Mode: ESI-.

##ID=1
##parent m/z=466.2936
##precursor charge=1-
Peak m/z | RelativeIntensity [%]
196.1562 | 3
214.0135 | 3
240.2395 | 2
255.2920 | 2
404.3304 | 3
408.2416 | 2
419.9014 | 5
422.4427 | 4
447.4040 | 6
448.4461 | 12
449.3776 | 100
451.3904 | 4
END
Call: Best ion formula, uncertain: C22H45NO7P-. Some main peaks are unassigned, so the spectrum may be mixed. tR 5426 s. Energy setting: 35.

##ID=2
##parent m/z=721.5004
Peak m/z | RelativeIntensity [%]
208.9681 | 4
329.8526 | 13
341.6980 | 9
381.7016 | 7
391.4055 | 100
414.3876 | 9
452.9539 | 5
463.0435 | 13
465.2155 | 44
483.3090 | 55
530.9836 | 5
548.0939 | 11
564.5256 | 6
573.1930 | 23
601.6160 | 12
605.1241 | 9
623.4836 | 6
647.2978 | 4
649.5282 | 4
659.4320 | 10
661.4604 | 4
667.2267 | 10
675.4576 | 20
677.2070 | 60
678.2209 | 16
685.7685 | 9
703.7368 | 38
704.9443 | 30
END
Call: Best ion formula, uncertain: C38H74O10P-. A better scan would help confirm this. Some main peaks are unassigned, so the spectrum may be mixed. tR 5428 s. Energy setting: 35.

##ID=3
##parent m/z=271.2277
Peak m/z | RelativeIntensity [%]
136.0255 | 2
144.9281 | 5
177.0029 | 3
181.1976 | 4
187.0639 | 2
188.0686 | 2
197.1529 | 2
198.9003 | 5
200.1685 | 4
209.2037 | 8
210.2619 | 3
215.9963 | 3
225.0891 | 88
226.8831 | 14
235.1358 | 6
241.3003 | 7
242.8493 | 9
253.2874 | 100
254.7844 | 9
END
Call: Best ion formula, uncertain: C16H31O3-. Some main peaks are unassigned, so the spectrum may be mixed. tR 5438 s. Energy setting: 35.

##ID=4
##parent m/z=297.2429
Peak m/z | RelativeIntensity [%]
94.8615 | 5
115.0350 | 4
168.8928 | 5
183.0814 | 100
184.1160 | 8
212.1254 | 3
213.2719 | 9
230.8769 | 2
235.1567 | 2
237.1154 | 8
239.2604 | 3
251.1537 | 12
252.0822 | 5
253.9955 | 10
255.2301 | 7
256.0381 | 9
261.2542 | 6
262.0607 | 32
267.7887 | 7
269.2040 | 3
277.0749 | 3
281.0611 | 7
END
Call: Best ion formula, uncertain: C18H33O3-. Some main peaks are unassigned, so the spectrum may be mixed. tR 5439 s. Energy setting: 35.

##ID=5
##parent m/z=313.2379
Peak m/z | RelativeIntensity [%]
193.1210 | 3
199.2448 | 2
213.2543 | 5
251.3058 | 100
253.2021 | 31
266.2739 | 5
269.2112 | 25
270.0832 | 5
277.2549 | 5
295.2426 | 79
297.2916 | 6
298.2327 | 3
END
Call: Best ion formula, uncertain: C18H33O4-. Some main peaks are unassigned, so the spectrum may be mixed. tR 5453 s. Energy setting: 35.

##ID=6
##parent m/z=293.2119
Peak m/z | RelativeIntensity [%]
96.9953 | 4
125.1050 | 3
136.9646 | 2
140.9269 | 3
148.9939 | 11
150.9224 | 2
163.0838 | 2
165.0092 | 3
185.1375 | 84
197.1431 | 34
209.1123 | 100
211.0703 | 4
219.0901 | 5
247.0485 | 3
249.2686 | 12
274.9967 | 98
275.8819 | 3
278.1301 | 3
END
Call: The ion is C18H29O3-. A better scan would help confirm this. Some main peaks are unassigned, so the spectrum may be mixed. tR 5458 s. Energy setting: 35.

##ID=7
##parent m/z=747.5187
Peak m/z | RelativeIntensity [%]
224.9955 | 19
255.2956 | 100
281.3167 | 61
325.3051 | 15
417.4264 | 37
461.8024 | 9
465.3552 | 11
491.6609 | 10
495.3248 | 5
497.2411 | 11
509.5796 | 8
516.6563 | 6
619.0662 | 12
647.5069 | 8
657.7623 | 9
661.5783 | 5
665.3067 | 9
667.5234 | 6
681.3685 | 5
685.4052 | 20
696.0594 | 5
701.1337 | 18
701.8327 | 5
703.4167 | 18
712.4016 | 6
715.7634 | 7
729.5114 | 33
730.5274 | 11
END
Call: Best ion formula, uncertain: C40H76O10P-. Some main peaks are unassigned, so the spectrum may be mixed. The spectrum may be mixed. tR 5459 s. Energy setting: 35.

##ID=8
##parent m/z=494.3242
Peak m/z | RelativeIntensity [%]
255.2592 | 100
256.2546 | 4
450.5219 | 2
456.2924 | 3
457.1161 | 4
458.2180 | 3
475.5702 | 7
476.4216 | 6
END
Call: Best ion formula, uncertain: C24H49NO7P-. A better scan would help confirm this. The spectrum may be mixed. tR 5463 s. Energy setting: 35.

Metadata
Listed for the study as a whole: Petroselinum crispum, blank sample
Mass spectrometer: LTQ-FT (Thermo Fisher Scientific)
Sample metadata: tissue: root; cultivar: Paramount; treatment: cultivation shelf grown
Data set: LC-MS analysis of parsley
